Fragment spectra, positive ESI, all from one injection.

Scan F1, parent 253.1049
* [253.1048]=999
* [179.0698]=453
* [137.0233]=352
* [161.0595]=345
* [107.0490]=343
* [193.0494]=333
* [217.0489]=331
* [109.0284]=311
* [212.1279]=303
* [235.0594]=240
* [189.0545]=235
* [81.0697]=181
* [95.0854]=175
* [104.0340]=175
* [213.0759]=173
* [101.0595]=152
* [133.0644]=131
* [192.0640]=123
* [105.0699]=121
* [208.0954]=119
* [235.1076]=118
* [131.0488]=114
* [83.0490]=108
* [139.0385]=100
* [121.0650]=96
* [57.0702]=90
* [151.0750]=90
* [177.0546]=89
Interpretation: Best ion formula, uncertain: C11H18NaO5+. This ion alone may not settle the call. Retention time: 150 s.
Assigned peaks: 57.0702: C4H9+ | 81.0697: C6H9+ | 83.0490: C5H7O+ | 95.0854: C7H11+ | 101.0595: C5H9O2+ | 105.0699: C8H9+ | 107.0490: C7H7O+ | 109.0284: C6H5O2+ | 121.0650: C8H9O+ | 131.0488: C9H7O+ | 133.0644: C9H9O+ | 137.0233: C7H5O3+ | 139.0385: C7H7O3+ | 151.0750: C9H11O2+ | 161.0595: C10H9O2+ (loss of CH9NaO3) | 179.0698: C10H11O3+ (loss of CH7NaO2) | 253.1048: C11H18NaO5+ (precursor)

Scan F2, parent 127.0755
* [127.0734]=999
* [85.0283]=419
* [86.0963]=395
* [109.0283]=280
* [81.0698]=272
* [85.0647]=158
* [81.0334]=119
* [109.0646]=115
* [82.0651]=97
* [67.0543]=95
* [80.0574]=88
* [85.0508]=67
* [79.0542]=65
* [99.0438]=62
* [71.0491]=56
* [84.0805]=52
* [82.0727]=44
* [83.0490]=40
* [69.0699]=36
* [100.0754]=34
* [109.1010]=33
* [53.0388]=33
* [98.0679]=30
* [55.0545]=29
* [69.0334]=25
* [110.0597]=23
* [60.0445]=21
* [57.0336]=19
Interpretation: Losses from the precursor: C2H2O to 85.0647, C3H6 to 85.0283, CH2O2 to 81.0698, C2H6O to 81.0334. By mass alone: 109.0646 C7H9O+, 99.0438 C5H7O2+, 85.0647 C5H9O+, 85.0283 C4H5O2+, 83.0490 C5H7O+, 82.0651 C5H8N+, 81.0698 C6H9+, 81.0334 C5H5O+, 79.0542 C6H7+, 71.0491 C4H7O+, 69.0699 C5H9+, 69.0334 C4H5O+, 67.0543 C5H7+, 60.0445 C2H6NO+, 55.0545 C4H7+, 53.0388 C4H5+. No confident formula. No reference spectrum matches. Retention time: 152 s.

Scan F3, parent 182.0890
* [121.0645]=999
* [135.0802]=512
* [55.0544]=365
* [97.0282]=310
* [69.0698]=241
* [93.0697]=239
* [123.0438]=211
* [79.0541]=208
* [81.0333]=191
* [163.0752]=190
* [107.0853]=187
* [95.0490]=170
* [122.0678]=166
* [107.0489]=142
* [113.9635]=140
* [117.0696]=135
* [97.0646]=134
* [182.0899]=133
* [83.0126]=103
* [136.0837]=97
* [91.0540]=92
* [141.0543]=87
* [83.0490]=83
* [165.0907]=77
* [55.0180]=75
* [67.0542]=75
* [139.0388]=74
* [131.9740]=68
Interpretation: Composition C10H13O3+; not identified further. What was isolated is the M+1 isotope of that ion. Retention time: 152 s.

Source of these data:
Source: Alternaria
Instrument: Q Exactive
Study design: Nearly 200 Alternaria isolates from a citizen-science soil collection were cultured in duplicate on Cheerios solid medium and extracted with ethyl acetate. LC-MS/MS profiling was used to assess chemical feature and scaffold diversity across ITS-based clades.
Material: fungal culture extract
Method: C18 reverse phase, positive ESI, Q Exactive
Extract: ethyl acetate
Time: 3 weeks
Dataset: Chemical and Genetic Fungal Diversity
Repository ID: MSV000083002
